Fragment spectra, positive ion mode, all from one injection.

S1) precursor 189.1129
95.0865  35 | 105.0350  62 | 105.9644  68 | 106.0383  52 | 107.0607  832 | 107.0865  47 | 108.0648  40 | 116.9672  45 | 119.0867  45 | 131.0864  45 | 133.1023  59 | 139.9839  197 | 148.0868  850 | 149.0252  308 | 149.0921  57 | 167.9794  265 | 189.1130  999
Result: Ion formula probably C9H17O4+. Possibly formed in the source. Much of the strong signal is not assigned to this ion. RT = 5.0 min

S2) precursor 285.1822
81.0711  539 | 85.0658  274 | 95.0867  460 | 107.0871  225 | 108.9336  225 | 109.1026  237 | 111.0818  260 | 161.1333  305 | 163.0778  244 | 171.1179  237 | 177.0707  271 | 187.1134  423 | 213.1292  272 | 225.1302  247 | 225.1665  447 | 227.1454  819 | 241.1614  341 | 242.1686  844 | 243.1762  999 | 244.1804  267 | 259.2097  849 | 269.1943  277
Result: Fragments with one fitting formula: 161.1333 C12H17+. RT = 5.0 min

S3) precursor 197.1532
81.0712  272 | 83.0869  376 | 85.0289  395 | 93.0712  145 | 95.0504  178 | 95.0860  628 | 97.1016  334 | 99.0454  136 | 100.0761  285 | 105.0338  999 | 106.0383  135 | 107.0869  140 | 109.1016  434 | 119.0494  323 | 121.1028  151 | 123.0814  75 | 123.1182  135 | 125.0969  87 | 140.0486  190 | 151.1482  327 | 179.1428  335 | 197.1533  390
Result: Composition C12H21O2+; not identified further. RT = 5.1 min

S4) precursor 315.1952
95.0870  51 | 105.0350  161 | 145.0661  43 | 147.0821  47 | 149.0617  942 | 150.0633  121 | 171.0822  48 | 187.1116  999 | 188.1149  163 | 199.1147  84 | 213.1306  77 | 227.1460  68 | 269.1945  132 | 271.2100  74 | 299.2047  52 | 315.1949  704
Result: Ion formula probably C20H27O3+. Another ion of the same compound would help confirm this. RT = 5.1 min

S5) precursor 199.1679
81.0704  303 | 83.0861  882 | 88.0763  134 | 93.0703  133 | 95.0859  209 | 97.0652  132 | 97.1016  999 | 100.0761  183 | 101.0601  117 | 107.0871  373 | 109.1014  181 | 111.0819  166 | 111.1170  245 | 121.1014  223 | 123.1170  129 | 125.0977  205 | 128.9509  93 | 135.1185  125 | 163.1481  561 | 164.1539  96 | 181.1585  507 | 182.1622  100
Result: Ion C12H23O2+, likely [M+H]+ of C12H22O2; structure open. RT = 5.2 min.
Peaks: 81.0704: C6H9+; 83.0861: C6H11+; 93.0703: C7H9+; 95.0859: C7H11+; 97.0652: C6H9O+; 97.1016: C7H13+; 101.0601: C5H9O2+; 109.1014: C8H13+; 111.1170: C8H15+; 121.1014: C9H13+; 123.1170: C9H15+; 163.1481: C12H19+; 181.1585: C12H21O+

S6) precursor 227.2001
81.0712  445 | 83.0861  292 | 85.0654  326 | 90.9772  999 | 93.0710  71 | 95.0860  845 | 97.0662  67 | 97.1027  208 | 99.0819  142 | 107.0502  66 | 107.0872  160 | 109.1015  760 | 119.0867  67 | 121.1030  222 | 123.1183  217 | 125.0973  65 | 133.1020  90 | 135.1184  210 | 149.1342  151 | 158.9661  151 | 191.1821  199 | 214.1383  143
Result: Fragments with one fitting formula: 109.1015 C8H13+, 95.0860 C7H11+, 85.0654 C5H9O+, 83.0861 C6H11+. RT = 5.2 min

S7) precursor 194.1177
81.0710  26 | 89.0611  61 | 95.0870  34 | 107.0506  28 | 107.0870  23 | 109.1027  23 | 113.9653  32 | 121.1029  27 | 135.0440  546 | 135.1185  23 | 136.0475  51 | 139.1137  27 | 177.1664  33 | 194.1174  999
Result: Composition C11H16NO2+; not identified further. This scan alone may not settle the call. RT = 5.2 min.
Peaks: 81.0710: C6H9+; 135.0440: C8H7O2+; 194.1174: C11H16NO2+ (precursor)

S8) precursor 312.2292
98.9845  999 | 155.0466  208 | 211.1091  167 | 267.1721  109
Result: Ion formula probably C16H35KNO2+. Another ion of the same compound would help confirm this. RT = 5.2 min.
Peaks: 98.9845: C2H4KO2+; 155.0466: C6H12KO2+; 211.1091: C10H20KO2+; 267.1721: C14H28KO2+

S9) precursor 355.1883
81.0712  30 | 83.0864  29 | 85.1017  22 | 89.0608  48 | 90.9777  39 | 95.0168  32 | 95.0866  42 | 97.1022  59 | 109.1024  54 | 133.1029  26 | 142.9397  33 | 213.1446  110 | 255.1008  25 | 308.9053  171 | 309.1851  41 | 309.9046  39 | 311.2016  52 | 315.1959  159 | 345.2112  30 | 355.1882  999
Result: Ion formula probably C20H28NaO4+. Another ion of the same compound would help confirm this. RT = 5.3 min

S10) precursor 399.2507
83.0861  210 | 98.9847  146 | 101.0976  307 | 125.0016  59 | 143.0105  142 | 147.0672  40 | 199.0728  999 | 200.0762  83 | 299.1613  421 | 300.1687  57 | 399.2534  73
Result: Likely Tri(butoxyethyl)phosphate, CCCCOCCOP(=O)(OCCOCCCC)OCCOCCCC (C18H39O7P, [M+H]+). RT = 5.3 min.
Structure candidates for C18H39O7P [M+H]+, most likely first: Tri(butoxyethyl)phosphate, CCCCOCCOP(=O)(OCCOCCCC)OCCOCCCC, p=0.89; something else, p=0.11
Peaks: 83.0861: C6H11+; 98.9847: H4O4P+; 143.0105: C2H8O5P+; 199.0728: C6H16O5P+; 399.2534: C18H40O7P+ (precursor)

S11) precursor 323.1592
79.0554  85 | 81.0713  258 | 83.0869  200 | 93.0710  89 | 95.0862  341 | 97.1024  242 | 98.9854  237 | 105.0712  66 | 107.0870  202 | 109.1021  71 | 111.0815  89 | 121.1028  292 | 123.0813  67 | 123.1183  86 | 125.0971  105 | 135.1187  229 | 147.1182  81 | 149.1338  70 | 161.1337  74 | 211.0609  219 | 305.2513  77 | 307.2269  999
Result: Fragments with one fitting formula: 123.0813 C8H11O+, 109.1021 C8H13+, 95.0862 C7H11+. RT = 5.4 min

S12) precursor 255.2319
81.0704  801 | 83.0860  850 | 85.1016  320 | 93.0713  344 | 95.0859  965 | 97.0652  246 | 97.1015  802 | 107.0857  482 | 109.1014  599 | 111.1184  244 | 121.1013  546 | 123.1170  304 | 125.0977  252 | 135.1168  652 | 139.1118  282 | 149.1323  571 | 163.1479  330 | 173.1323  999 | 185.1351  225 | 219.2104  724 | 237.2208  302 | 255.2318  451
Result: Composition C16H31O2+; not identified further. Class: Fatty Acyls. RT = 5.5 min.
Peaks: 81.0704: C6H9+; 83.0860: C6H11+; 85.1016: C6H13+; 95.0859: C7H11+; 97.0652: C6H9O+; 97.1015: C7H13+; 107.0857: C8H11+; 109.1014: C8H13+; 121.1013: C9H13+; 123.1170: C9H15+; 135.1168: C10H15+; 139.1118: C9H15O+; 219.2104: C16H27+; 255.2318: C16H31O2+ (precursor)

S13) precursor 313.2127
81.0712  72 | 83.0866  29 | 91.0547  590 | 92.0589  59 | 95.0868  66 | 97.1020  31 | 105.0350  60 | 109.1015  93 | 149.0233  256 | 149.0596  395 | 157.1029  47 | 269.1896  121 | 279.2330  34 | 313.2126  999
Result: Fragments with one fitting formula: 109.1015 C8H13+, 97.1020 C7H13+, 91.0547 C7H7+. Often a marker: 91.0547 (benzyl or tropylium); isomers are possible. RT = 5.5 min

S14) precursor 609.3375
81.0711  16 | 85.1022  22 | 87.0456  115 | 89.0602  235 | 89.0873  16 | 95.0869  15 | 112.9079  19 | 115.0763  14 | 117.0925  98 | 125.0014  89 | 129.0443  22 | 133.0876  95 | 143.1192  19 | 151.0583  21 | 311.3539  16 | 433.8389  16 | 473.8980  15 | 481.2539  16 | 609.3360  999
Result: Fragments with one fitting formula: 115.0763 C6H11O2+, 89.0602 C4H9O2+. Often a marker: 89.0602 (polyethylene glycol unit); isomers are possible. RT = 5.5 min

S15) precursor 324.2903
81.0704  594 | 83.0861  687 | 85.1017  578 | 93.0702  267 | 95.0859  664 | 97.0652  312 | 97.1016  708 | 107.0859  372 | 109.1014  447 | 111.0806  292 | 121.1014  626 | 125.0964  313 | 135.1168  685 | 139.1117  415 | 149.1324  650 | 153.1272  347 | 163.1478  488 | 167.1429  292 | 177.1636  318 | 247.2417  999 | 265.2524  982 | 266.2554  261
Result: Ion formula probably C20H38NO2+. RT = 5.5 min.
Peaks: 81.0704: C6H9+; 83.0861: C6H11+; 85.1017: C6H13+; 93.0702: C7H9+; 95.0859: C7H11+; 97.0652: C6H9O+; 97.1016: C7H13+; 107.0859: C8H11+; 109.1014: C8H13+; 111.0806: C7H11O+; 121.1014: C9H13+; 125.0964: C8H13O+; 135.1168: C10H15+; 139.1117: C9H15O+; 149.1324: C11H17+; 153.1272: C10H17O+; 163.1478: C12H19+; 167.1429: C11H19O+; 177.1636: C13H21+; 247.2417: C18H31+; 265.2524: C18H33O+

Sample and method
Source given for the study: environmental samples
Mass spectrometer: Q Exactive
Study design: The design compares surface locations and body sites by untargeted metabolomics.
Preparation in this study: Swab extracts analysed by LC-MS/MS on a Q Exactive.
Material: car surface swab
Dataset: MS Human habitat Group 3
Repository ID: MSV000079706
